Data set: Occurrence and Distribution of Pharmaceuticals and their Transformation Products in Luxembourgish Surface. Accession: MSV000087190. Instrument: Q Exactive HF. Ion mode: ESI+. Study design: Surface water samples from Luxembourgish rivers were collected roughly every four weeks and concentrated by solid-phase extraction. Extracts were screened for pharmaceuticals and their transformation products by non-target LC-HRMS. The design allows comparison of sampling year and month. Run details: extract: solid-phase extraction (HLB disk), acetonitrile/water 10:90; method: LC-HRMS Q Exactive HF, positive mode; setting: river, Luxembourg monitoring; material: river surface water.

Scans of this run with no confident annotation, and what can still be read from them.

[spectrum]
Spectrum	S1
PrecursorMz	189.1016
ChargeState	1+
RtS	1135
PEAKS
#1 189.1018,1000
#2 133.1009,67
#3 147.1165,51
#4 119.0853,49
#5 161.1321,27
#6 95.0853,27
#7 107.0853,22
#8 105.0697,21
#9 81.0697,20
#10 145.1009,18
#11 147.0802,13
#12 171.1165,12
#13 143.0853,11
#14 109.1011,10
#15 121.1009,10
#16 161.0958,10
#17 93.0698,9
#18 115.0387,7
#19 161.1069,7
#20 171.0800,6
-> Best ion formula, uncertain: C11H13N2O+. Estimated probability 0.79.
Annotated peaks: 81.0697 C6H9+; 93.0698 C7H9+ (C4H4N2O lost); 95.0853 C7H11+ (C4H2N2O lost); 105.0697 C8H9+ (C3H4N2O lost); 107.0853 C8H11+ (C3H2N2O lost); 119.0853 C9H11+ (C2H2N2O lost); 121.1009 C9H13+ (C2N2O lost); 133.1009 C10H13+ (CN2O lost); 147.0802 C10H11O+ (CH2N2 lost); 161.1069 C10H13N2+ (CO lost); 189.1018 C11H13N2O+ precursor
Chance of each structure for C11H12N2O [M+H]+: 0.21 Antipyrine, Cc1cc(=O)n(-c2ccccc2)n1C; 0.79 not listed

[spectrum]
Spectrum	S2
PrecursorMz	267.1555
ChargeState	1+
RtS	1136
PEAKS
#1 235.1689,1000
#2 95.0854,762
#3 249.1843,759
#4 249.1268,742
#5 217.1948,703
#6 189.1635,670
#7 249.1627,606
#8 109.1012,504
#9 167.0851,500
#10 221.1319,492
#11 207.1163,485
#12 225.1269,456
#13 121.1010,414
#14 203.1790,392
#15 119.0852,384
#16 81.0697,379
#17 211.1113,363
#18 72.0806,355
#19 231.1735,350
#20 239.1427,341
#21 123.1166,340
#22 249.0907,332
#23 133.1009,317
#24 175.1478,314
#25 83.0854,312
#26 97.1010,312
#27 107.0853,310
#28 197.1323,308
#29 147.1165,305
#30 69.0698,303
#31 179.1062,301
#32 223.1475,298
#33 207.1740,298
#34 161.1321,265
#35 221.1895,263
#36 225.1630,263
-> Best ion formula, uncertain: C13H24NaO4+. Another ion of the same compound would help confirm this.

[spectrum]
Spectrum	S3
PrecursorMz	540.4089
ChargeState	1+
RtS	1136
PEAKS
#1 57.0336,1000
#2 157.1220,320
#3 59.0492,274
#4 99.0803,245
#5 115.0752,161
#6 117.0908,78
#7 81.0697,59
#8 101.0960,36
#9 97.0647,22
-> C27H58NO9+; most likely C27H54O9 as [M+NH4]+. No structure assigned. Estimated probability 0.90.
Annotated peaks: 57.0336 C3H5O+; 59.0492 C3H7O+; 81.0697 C6H9+; 99.0803 C6H11O+; 115.0752 C6H11O2+; 117.0908 C6H13O2+; 157.1220 C9H17O2+
Chance of each structure for C27H54O9 [M+NH4]+: 0.19 C=CCOCC(C)OCC(C)OCC(C)OCC(C)OCC(C)OCC(C)OCC(C)OCC(C)O (in silico); 0.03 C=CCOC(C)COC(C)COC(C)COC(C)COC(C)COC(C)COC(C)COC(C)CO (in silico); 0.78 not listed
